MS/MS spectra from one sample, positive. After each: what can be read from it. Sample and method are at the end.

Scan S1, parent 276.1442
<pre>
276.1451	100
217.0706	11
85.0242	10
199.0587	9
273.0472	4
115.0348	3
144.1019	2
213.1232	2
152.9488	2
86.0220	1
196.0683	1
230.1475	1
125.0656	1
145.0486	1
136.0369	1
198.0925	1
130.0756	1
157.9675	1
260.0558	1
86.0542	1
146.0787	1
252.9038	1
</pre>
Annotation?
Tentatively the lipid CAR 5:1;O2 (C12H21NO6, [M+H]+). RT 0.5 min.
Annotated peaks: 276.1451: precursor; 217.0706: C9H13O6+ (C3H9N lost); 199.0587: C9H11O5+ (C3H11NO lost); 145.0486: C6H9O4+ (C6H13NO2 lost); 144.1019: C7H14NO2+ (C5H8O4 lost); 86.0220: C3H4NO2+ (C9H18O4 lost)

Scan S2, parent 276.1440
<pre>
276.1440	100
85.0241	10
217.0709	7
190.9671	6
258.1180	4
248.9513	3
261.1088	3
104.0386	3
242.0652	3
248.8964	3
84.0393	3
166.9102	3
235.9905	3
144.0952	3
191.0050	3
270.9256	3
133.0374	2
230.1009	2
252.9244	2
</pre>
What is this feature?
Tentative composition C12H22NO6+. This scan alone may not settle the call. RT 0.6 min.

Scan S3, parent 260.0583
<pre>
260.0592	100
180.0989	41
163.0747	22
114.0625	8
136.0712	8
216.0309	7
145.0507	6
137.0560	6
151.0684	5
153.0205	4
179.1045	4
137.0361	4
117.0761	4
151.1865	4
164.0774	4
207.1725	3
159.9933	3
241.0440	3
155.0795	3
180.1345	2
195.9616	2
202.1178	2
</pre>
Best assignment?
The ion is C10H14NO5S+. This scan alone may not settle the call. RT 0.4 min.

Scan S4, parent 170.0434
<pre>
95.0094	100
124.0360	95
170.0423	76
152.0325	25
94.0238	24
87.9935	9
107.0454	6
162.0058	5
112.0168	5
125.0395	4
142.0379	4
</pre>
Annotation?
Tentative composition C7H8NO4+. This scan alone may not settle the call. RT 0.8 min.

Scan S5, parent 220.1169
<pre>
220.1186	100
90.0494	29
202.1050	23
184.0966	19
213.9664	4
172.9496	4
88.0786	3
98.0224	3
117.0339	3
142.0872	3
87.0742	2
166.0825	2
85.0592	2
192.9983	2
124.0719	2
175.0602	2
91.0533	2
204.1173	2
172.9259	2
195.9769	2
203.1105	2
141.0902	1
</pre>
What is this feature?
The ion is C9H18NO5+. This scan alone may not settle the call. RT 0.9 min.
Annotated peaks: 220.1186: precursor; 202.1050: C9H16NO4+ (H2O lost); 184.0966: C9H14NO3+ (2 H2O lost); 175.0602: C7H11O5+ (C2H7N lost); 142.0872: C7H12NO2+ (C2H6O3 lost); 141.0902: C8H13O2+ (CH5NO3 lost); 117.0339: C8H5O+ (CH13NO4 lost); 98.0224: C4H4NO2+ (C5H14O3 lost)

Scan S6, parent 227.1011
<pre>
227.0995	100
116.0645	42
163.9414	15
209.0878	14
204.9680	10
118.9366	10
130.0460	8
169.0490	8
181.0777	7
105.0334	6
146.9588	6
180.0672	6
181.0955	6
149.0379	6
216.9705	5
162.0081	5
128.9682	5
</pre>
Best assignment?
The ion is C10H15N2O4+. This scan alone may not settle the call. RT 0.8 min.

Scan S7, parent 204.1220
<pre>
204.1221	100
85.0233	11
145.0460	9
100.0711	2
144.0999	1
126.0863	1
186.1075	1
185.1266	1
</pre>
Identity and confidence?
The ion is C9H18NO4+. RT 0.3 min.

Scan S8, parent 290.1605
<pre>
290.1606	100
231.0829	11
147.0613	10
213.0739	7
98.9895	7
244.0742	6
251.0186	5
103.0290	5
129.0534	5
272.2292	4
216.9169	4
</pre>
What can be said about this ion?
The ion is C13H24NO6+. This scan alone may not settle the call. RT 0.9 min.

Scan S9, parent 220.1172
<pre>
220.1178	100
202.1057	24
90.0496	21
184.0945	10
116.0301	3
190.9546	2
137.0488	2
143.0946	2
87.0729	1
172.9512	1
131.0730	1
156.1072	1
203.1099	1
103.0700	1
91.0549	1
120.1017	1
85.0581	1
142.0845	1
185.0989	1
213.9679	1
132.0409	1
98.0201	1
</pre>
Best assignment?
Tentatively pantothenic acid, CC(C)(CO)C(O)C(=O)NCCC(=O)O (C9H17NO5, [M+H]+). This scan alone may not settle the call. RT 0.9 min.
Candidates for C9H17NO5 [M+H]+, with the chance of each: 52% pantothenic acid, CC(C)(CO)C(O)C(=O)NCCC(=O)O; 48% other
Annotated peaks: 220.1178: precursor; 202.1057: C9H16NO4+ (H2O lost); 184.0945: C9H14NO3+ (2 H2O lost); 142.0845: C7H12NO2+ (C2H6O3 lost); 120.1017: C5H14NO2+ (C4H4O3 lost)

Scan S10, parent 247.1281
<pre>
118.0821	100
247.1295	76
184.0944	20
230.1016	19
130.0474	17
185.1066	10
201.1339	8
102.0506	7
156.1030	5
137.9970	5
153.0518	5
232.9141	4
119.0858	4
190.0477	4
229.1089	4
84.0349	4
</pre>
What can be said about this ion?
The ion is C10H19N2O5+. This scan alone may not settle the call. RT 0.6 min.

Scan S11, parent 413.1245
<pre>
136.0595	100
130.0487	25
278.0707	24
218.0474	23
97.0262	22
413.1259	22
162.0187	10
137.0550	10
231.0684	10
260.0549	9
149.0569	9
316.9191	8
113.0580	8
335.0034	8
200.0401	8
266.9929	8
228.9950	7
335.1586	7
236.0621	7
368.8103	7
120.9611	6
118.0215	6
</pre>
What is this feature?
Ion C15H21N6O6S+, likely [M+H]+ of C15H20N6O6S; structure open. Likely class: 5'-deoxyribonucleosides. RT 0.8 min.
Candidates for C15H20N6O6S [M+H]+, with the chance of each: 11% CC(=O)NC(CSCC1OC(n2cnc3c(N)ncnc32)C(O)C1O)C(=O)O (in silico); 6% CC(=O)OC1C(O)C(CSCC(N)C(=O)O)OC1n1cnc2c(N)ncnc21 (in silico); 83% other
Annotated peaks: 413.1259: precursor; 236.0621: C5H10N5O6+ (C10H11NS lost); 200.0401: C5H6N5O4+; 130.0487: C5H8NO3+

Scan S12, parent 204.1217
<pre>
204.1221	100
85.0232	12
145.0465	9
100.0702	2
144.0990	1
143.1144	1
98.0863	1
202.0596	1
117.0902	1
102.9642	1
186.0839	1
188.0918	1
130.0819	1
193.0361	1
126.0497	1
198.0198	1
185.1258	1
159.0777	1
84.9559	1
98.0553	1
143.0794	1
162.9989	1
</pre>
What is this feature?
The ion is C9H18NO4+. RT 0.3 min.

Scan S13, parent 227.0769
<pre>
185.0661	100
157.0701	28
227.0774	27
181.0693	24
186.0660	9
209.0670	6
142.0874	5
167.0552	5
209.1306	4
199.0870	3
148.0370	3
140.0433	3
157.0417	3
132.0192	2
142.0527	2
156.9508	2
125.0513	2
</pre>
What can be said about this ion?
Likely 5-Acetylamino-6-formylamino-3-methyluracil, CC(=O)Nc1c(NC=O)[nH]c(=O)n(C)c1=O (C8H10N4O4, [M+H]+). Likely class: Organonitrogen compounds. RT 0.4 min.
Candidates for C8H10N4O4 [M+H]+, with the chance of each: 78% 5-Acetylamino-6-formylamino-3-methyluracil, CC(=O)Nc1c(NC=O)[nH]c(=O)n(C)c1=O; 22% other
Annotated peaks: 227.0774: precursor; 209.0670: C8H9N4O3+ (H2O lost); 185.0661: C6H9N4O3+ (C2H2O lost); 181.0693: C7H9N4O2+ (CH2O2 lost); 167.0552: C6H7N4O2+ (C2H4O2 lost); 157.0701: C5H9N4O2+ (C3H2O2 lost)

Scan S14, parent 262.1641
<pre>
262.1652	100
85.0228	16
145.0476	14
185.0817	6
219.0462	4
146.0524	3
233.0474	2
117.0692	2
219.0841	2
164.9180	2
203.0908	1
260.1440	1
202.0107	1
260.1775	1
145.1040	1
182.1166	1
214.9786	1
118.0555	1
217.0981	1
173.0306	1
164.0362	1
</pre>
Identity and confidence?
Tentative composition C12H24NO5+. RT 0.5 min.

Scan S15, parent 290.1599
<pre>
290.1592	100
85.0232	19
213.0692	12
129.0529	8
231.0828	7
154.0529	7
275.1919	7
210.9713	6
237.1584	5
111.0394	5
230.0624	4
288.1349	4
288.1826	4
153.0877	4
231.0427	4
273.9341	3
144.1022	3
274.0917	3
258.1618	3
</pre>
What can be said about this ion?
Ion C13H24NO6+, likely [M+H]+ of C13H23NO6; structure open. RT 0.8 min.

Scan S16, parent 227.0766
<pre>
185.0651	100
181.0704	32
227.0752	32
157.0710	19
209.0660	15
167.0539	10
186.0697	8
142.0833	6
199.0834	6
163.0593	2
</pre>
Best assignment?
Likely 5-Acetylamino-6-formylamino-3-methyluracil, CC(=O)Nc1c(NC=O)[nH]c(=O)n(C)c1=O (C8H10N4O4, [M+H]+). Likely class: Organonitrogen compounds. RT 0.4 min.
Candidates for C8H10N4O4 [M+H]+, with the chance of each: 79% 5-Acetylamino-6-formylamino-3-methyluracil, CC(=O)Nc1c(NC=O)[nH]c(=O)n(C)c1=O; 21% other
Annotated peaks: 227.0752: precursor; 209.0660: C8H9N4O3+ (H2O lost); 199.0834: C7H11N4O3+ (CO lost); 185.0651: C6H9N4O3+ (C2H2O lost); 181.0704: C7H9N4O2+ (CH2O2 lost); 167.0539: C6H7N4O2+ (C2H4O2 lost); 157.0710: C5H9N4O2+ (C3H2O2 lost)

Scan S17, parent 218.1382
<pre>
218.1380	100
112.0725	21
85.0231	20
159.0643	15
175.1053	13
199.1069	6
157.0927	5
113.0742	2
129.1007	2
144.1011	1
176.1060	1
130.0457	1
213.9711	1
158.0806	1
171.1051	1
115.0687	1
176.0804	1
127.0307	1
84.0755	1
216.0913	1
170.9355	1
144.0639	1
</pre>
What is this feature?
The ion is C10H20NO4+. RT 0.5 min.

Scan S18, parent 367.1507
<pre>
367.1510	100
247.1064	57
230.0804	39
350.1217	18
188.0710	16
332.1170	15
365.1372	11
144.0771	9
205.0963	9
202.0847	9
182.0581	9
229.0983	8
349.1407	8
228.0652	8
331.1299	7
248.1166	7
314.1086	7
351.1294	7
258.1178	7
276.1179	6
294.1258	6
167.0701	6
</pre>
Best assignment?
Tentatively Tryptophan 2-C-mannoside, NC(Cc1c(C2OC(CO)C(O)C(O)C2O)[nH]c2ccccc12)C(=O)O or a related isomer (C17H22N2O7, [M+H]+). RT 0.6 min.
Candidates for C17H22N2O7 [M+H]+, with the chance of each: 40% Tryptophan 2-C-mannoside, NC(Cc1c(C2OC(CO)C(O)C(O)C2O)[nH]c2ccccc12)C(=O)O; 9% O=C(O)C1Cc2c([nH]c3ccccc23)C(C(O)C(O)C(O)C(O)CO)N1; 51% other
Annotated peaks: 367.1510: precursor; 350.1217: C17H20NO7+ (NH3 lost); 349.1407: C17H21N2O6+ (H2O lost); 331.1299: C17H19N2O5+ (2 H2O lost); 247.1064: C13H15N2O3+ (C4H8O4 lost); 230.0804: C13H12NO3+ (C4H11NO4 lost); 229.0983: C13H13N2O2+ (C4H10O5 lost); 205.0963: C11H13N2O2+ (C6H10O5 lost); 202.0847: C12H12NO2+ (C5H11NO5 lost); 188.0710: C11H10NO2+ (C6H13NO5 lost); 182.0581: C12H8NO+ (C5H15NO6 lost); 167.0701: C9H11O3+

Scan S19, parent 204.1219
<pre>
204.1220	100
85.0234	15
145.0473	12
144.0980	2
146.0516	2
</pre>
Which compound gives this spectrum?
The ion is C9H18NO4+. RT 0.3 min.

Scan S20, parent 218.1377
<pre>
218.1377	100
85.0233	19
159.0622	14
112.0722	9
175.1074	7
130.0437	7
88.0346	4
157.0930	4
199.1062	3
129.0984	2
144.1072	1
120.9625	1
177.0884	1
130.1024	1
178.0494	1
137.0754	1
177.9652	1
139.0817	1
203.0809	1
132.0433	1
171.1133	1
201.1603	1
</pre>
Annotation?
The ion is C10H20NO4+. RT 0.5 min.

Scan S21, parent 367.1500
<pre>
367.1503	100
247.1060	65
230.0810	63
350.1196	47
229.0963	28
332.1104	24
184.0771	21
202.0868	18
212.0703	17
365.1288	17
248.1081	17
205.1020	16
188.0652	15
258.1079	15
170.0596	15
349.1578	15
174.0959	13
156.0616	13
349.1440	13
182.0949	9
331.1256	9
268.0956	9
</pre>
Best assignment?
Mass differences fit NH3 to 350.1196, H2O + NH3 to 332.1104, 2 H2O to 331.1256. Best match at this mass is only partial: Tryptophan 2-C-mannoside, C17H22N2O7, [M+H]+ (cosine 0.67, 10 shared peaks). RT 0.6 min.

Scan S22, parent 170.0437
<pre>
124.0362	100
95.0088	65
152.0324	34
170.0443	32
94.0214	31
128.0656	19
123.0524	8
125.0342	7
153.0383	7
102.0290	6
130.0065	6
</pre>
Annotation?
The ion is C7H8NO4+. This scan alone may not settle the call. RT 0.8 min.

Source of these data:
Organism or sample type: Homo sapiens
Mass spectrometer: maXis
Clinical group: healthy
Material: urine
Dataset: DrugMetabolism
MassIVE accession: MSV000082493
